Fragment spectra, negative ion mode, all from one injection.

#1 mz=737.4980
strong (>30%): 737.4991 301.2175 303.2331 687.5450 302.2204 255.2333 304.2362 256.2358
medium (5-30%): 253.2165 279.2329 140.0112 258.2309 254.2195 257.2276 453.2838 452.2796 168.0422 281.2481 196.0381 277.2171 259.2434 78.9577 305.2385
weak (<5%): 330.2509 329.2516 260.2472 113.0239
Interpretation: Probably PE 36:5, C41H72NO8P, as [M-H]-. The selected precursor is its M+1 isotope peak. Confidence 0.84. Observed at 508 s. Energy setting: 25.

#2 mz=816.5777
strong (>30%): 279.2328 816.5733 281.2484
medium (5-30%): 327.2328 283.2430 554.3459
weak (<5%): 506.3244
Interpretation: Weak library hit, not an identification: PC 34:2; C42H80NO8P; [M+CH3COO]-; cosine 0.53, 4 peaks. Observed at 508 s. Energy setting: 25.

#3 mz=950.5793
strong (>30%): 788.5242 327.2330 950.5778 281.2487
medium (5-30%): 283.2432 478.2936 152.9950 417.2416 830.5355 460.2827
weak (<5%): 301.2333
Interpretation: [M-H]- of C51H86NO13P; a weak lead is CCC=CCC=CCC=CCC=CCC=CCC=CCCC(=O)OC(COC(=O)CCCCCCCC=CCCCCCCCC)COP(=O)(O)OCCNCC1(O)OCC(O)C(O)C1O or something close to it. Likely class: Glycerophospholipids. Confidence 0.51. Observed at 509 s. Energy setting: 25.
Fragment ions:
- 152.9950: C3H6O5P-
- 281.2487: C18H33O2-
- 283.2432: C21H31-
- 327.2330: C22H31O2-
- 417.2416: C21H38O6P-
- 460.2827: C23H43NO6P-
- 478.2936: C23H45NO7P-
- 788.5242: C45H75NO8P-
- 830.5355: C47H77NO9P-
- 950.5778: precursor
Candidates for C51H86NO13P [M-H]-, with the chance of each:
- CCC=CCC=CCC=CCC=CCC=CCC=CCCC(=O)OC(COC(=O)CCCCCCCC=CCCCCCCCC)COP(=O)(O)OCCNCC1(O)OCC(O)C(O)C1O: 0.24
- CCC=CCC=CCC=CCC=CCC=CCC=CCCC(=O)OCC(COP(=O)(O)OCCNCC1(O)OCC(O)C(O)C1O)OC(=O)CCCCCCCC=CCCCCCCCC: 0.18
- not listed: 0.58

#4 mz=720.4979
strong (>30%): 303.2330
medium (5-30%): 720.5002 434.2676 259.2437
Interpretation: A weak lead: PE O-36:6, C41H72NO7P, [M-H]-. Confidence 0.61. Observed at 509 s. Energy setting: 25.
Fragment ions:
- 259.2437: C19H31-
- 303.2330: C20H31O2-
- 434.2676: C21H41NO6P-
- 720.5002: precursor

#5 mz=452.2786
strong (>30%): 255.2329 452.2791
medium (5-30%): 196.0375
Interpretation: Probably LPE 16:0, C21H44NO7P, as [M-H]-. Confidence 0.77. Observed at 509 s. Energy setting: 25.
Fragment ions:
- 196.0375: C5H11NO5P-
- 255.2329: C16H31O2-
- 452.2791: precursor

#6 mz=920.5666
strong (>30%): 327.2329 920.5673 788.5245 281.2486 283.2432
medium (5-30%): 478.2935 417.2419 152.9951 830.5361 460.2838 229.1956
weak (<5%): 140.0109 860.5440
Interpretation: Ion formula probably C50H83NO12P-. Confidence 0.88. Observed at 510 s. Energy setting: 25.
Fragment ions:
- 140.0109: C2H7NO4P-
- 152.9951: C3H6O5P-
- 229.1956: C17H25-
- 281.2486: C18H33O2-
- 283.2432: C21H31-
- 327.2329: C22H31O2-
- 460.2838: C23H43NO6P-
- 478.2935: C23H45NO7P-
- 788.5245: C45H75NO8P-
- 860.5440: C48H79NO10P-
- 920.5673: precursor

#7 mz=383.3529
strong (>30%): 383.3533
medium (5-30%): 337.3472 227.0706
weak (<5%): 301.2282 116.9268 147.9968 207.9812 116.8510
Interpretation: Ion formula probably C24H47O3-. Observed at 510 s. Energy setting: 25.

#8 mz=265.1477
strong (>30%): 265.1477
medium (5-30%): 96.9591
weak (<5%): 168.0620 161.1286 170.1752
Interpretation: Composition C12H25O4S-; not identified further. Likely class: Organic sulfuric acids and derivatives. A better scan would help confirm this. Confidence 0.95. Observed at 512 s. Energy setting: 25.
Fragment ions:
- 96.9591: HO4S-
- 168.0620: C9H12OS-•
- 265.1477: precursor

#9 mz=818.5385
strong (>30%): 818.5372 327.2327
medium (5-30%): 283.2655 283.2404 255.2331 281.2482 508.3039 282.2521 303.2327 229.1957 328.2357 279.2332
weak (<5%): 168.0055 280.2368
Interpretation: Probably PE O-40:8, C45H76NO7P, as [M+HCOO]-. Confidence 0.70. Observed at 513 s. Energy setting: 25.
Fragment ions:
- 229.1957: C17H25-
- 255.2331: C16H31O2-
- 279.2332: C18H31O2-
- 281.2482: C18H33O2-
- 303.2327: C20H31O2-
- 327.2327: C22H31O2-
- 508.3039: C24H47NO8P-
- 818.5372: precursor

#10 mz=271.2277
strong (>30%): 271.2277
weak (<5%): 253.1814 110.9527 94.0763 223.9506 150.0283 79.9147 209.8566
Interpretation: Composition C16H31O3-; not identified further. A better scan would help confirm this. Observed at 514 s. Energy setting: 25.

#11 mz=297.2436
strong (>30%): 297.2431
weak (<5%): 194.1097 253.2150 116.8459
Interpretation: Ion formula probably C18H33O3-. Observed at 515 s. Energy setting: 25.

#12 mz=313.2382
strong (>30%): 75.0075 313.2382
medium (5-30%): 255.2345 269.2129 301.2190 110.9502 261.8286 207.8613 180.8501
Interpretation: Ion formula probably C18H33O4-. A better scan would help confirm this. Observed at 516 s. Energy setting: 25.

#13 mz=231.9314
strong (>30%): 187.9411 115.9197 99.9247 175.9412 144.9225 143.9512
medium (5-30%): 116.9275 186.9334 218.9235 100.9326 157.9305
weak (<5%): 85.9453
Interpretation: Reads as inorganic or metal-containing ion. Confidence 0.80. Observed at 517 s. Energy setting: 25.

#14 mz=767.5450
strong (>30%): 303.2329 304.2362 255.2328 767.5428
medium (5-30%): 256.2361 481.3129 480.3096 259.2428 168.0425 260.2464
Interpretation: [M-H]- of C43H78NO8P; a weak lead is CCC=CCC=CCC=CCC=CCCCCCCC(=O)OCC(COP(=O)(O)OCCN(C)C)OC(=O)CCCCCCCCCCCCCCC or something close to it. Likely class: Glycerophospholipids. The selected precursor is its M+1 isotope peak. Confidence 0.52. Observed at 517 s. Energy setting: 25.

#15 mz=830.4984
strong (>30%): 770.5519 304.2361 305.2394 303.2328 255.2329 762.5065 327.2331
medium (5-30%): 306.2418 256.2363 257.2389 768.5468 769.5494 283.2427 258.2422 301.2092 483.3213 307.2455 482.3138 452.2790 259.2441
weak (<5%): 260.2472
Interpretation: Ion formula probably C44H74NNaO10P-. Another ion of the same compound would help confirm this. Confidence 0.73. The spectrum may be mixed. Observed at 517 s. Energy setting: 25.
Fragment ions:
- 255.2329: C16H31O2-
- 283.2427: C21H31-
- 303.2328: C20H31O2-
- 327.2331: C22H31O2-
- 483.3213: C25H49NaO5P-

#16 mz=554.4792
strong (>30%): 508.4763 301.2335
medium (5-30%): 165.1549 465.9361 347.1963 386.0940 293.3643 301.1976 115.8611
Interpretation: Composition C33H64NO5-; not identified further. A better scan would help confirm this. Observed at 518 s. Energy setting: 25.

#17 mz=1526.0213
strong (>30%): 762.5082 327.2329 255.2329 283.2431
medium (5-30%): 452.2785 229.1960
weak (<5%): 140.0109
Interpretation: Composition C86H147N2O16P2-; not identified further. Likely class: Glycerophospholipids. Another ion of the same compound would help confirm this. Confidence 0.97. Observed at 520 s. Energy setting: 25.
Fragment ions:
- 140.0109: C2H7NO4P-
- 229.1960: C17H25-
- 255.2329: C16H31O2-
- 452.2785: C21H43NO7P-

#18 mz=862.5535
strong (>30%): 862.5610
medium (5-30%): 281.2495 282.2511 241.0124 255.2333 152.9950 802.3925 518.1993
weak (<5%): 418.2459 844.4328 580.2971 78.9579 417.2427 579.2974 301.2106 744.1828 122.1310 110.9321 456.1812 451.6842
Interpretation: Composition C45H82O13P-; not identified further. The selected precursor is its M+1 isotope peak. Observed at 521 s. Energy setting: 25.

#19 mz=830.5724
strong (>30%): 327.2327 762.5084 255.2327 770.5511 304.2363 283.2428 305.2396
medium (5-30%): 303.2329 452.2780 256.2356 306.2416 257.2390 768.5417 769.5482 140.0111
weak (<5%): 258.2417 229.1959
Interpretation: Ion formula probably C48H81NO8P-. Another ion of the same compound would help confirm this. Confidence 0.69. The spectrum may be mixed. Observed at 522 s. Energy setting: 25.
Fragment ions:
- 140.0111: C2H7NO4P-
- 229.1959: C17H25-
- 255.2327: C16H31O2-
- 283.2428: C21H31-
- 303.2329: C20H31O2-
- 327.2327: C22H31O2-
- 452.2780: C21H43NO7P-
- 762.5084: C43H73NO8P-

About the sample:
Organism or sample type: Mus musculus
Acquired on: Thermo Q Exactive Plus Orbitrap
Study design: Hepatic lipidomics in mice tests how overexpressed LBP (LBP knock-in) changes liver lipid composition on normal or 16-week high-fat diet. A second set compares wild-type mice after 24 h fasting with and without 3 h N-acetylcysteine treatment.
Sample: genotype: wild type; treatment: 24 h fasting, no NAC; material: liver; method: negative mode, reversed phase C18; chromatography: Reversed phase; ACQUITY UPLC CSH C18 (100 x 2.1mm,1.7um)
Dataset: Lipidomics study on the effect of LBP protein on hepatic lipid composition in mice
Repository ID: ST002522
